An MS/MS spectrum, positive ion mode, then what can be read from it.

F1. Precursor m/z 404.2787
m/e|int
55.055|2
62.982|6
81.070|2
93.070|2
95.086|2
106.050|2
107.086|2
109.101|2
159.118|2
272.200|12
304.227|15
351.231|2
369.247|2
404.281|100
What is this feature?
Main product ions: 304.227 C19H30NO2+, 272.200 C18H26NO+. Ion formula probably C24H38NO4+. Observed at 4.8 min.

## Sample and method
Species: Mus musculus
Instrument: Q Exactive
Preparation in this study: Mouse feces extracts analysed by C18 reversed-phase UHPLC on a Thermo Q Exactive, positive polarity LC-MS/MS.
Medium: normal chow diet
Material: feces
Genotype: Fpr1 knockout
Data set: SEED - Fpr1
